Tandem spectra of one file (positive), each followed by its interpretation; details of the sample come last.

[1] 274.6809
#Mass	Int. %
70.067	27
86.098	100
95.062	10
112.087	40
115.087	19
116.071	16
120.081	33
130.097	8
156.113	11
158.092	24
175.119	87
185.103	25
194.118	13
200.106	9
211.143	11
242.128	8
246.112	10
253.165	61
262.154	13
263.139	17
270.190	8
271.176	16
Formula: undetermined. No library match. RT 227 s.

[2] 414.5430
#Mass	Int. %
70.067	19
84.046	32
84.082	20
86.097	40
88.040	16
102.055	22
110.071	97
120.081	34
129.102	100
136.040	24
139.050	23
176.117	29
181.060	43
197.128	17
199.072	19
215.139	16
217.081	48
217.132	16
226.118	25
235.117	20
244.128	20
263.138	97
Low-mass fragments fit 139.050 C6H7N2O2+, 120.081 C8H10N+, 110.071 C5H8N3+, 102.055 C4H8NO2+, 88.040 C3H6NO2+, 86.097 C5H12N+, 84.082 C5H10N+. Commonly read as 120.081 (phenylalanine immonium), 110.071 (histidine immonium), 86.097 (leucine or isoleucine immonium), though other structures fit. Formula: undetermined. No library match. RT 227 s.

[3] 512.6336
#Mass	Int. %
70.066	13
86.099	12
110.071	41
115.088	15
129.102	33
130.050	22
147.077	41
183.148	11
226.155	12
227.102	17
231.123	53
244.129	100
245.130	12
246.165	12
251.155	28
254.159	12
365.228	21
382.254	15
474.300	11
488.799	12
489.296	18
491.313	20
Low-mass fragments fit 147.077 C5H11N2O3+, 130.050 C5H8NO3+, 115.088 C5H11N2O+, 110.071 C5H8N3+. Commonly read as 110.071 (histidine immonium), though other structures fit. Formula: undetermined. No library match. RT 228 s.

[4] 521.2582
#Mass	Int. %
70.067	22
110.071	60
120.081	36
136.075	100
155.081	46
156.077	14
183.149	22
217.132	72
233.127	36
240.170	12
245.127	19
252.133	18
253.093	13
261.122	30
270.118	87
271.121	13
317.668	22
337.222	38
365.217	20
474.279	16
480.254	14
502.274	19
Low-mass fragments fit 156.077 C6H10N3O2+, 120.081 C8H10N+, 110.071 C5H8N3+. Commonly read as 120.081 (phenylalanine immonium), 110.071 (histidine immonium), though other structures fit. Formula: undetermined. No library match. RT 229 s.

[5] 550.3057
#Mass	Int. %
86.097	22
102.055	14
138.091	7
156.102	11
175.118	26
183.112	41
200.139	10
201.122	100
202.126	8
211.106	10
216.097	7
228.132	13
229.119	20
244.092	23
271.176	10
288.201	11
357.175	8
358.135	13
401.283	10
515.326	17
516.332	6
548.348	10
Low-mass fragments fit 102.055 C4H8NO2+, 86.097 C5H12N+. Commonly read as 86.097 (leucine or isoleucine immonium), though other structures fit. Formula: undetermined. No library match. RT 229 s.

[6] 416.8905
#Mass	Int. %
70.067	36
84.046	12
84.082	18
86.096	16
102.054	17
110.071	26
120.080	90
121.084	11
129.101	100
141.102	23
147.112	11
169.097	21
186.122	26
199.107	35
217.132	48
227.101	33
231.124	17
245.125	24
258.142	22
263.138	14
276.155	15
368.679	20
Low-mass fragments fit 110.071 C5H8N3+, 86.096 C5H12N+, 84.046 C4H6NO+. Commonly read as 110.071 (histidine immonium), 86.096 (leucine or isoleucine immonium), though other structures fit. Formula: undetermined. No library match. RT 229 s.

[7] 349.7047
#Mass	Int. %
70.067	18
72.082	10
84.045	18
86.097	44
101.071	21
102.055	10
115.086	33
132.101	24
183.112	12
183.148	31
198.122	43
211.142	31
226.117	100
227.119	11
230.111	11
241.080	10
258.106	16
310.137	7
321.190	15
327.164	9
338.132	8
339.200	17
Low-mass fragments fit 102.055 C4H8NO2+, 101.071 C4H9N2O+, 86.097 C5H12N+, 84.045 C4H6NO+. Commonly read as 86.097 (leucine or isoleucine immonium), 84.045 (glutamate or glutamine fragment), though other structures fit. Formula: undetermined. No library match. RT 231 s.

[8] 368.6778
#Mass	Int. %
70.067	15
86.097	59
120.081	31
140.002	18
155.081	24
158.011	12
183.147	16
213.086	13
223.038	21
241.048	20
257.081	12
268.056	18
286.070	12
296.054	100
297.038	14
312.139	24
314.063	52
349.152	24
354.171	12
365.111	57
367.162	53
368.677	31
Low-mass fragments fit 120.081 C8H10N+, 86.097 C5H12N+. Commonly read as 120.081 (phenylalanine immonium), 86.097 (leucine or isoleucine immonium), though other structures fit. Formula: undetermined. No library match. RT 231 s.

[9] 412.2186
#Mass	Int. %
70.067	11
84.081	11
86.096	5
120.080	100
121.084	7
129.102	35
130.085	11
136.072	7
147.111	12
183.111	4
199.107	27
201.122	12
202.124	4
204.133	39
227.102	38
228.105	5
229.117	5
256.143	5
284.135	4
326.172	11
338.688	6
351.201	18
Ion formula probably C17H34NO10+. Another ion of the same compound would help confirm this. (p = 0.87). RT 233 s.
Annotated peaks: 351.201 C16H31O8+ (CH3NO2 lost); 284.135 C10H22NO8+

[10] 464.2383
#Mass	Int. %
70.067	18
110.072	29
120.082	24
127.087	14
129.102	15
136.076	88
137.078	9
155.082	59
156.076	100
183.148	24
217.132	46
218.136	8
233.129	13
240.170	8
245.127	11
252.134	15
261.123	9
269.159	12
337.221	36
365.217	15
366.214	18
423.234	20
Low-mass fragments fit 120.082 C8H10N+, 110.072 C5H8N3+. Commonly read as 120.082 (phenylalanine immonium), 110.072 (histidine immonium), though other structures fit. Formula: undetermined. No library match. RT 233 s.

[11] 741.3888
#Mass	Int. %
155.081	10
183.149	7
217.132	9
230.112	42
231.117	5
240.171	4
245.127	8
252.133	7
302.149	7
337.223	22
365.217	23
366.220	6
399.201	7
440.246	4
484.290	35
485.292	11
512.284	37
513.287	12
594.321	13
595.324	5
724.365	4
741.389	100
Ranked ion formulas (unconfirmed): C39H57N4O8S+ (score 0.11, explains 100%). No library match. RT 234 s.

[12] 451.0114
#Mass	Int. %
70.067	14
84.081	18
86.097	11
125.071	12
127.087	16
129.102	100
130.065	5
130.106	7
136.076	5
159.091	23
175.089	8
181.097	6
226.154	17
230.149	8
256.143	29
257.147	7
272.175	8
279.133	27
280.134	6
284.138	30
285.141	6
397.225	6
Low-mass fragments fit 86.097 C5H12N+, 84.081 C5H10N+. Commonly read as 84.081 (lysine or pipecolate immonium), though other structures fit. Formula: undetermined. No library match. RT 235 s.

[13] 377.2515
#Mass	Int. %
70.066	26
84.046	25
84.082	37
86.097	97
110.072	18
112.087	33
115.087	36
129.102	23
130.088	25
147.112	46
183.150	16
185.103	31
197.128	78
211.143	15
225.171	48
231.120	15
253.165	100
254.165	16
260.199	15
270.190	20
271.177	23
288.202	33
Low-mass fragments fit 115.087 C5H11N2O+, 112.087 C5H10N3+, 86.097 C5H12N+, 70.066 C4H8N+. Commonly read as 86.097 (leucine or isoleucine immonium), 70.066 (proline immonium), though other structures fit. Formula: undetermined. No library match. RT 235 s.

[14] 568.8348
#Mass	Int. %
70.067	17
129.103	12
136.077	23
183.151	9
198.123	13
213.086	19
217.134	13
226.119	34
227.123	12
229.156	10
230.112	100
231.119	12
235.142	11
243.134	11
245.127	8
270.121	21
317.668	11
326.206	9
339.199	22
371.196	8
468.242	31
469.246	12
Low-mass fragments fit 136.077 C8H10NO+, 129.103 C6H13N2O+. Commonly read as 136.077 (tyrosine immonium), though other structures fit. Formula: undetermined. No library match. RT 236 s.

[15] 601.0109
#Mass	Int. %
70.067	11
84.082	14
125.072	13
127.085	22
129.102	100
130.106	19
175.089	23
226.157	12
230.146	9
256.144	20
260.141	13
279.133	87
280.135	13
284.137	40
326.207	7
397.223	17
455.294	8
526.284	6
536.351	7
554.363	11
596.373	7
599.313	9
Low-mass fragments fit 125.072 C6H9N2O+. Formula: undetermined. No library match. RT 236 s.

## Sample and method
Source given for the study: food metagenome
Mass spectrometer: maXis
Preparation in this study: Standard ethanol extraction of food; C18 reversed-phase UHPLC; Bruker maXis Impact qTOF, positive polarity LC-MS/MS.
Sample: extract: ethanol; method: C18 UHPLC, positive mode, maXis Impact
Title: GFOP - Food - plate25 complex mixed
Accession: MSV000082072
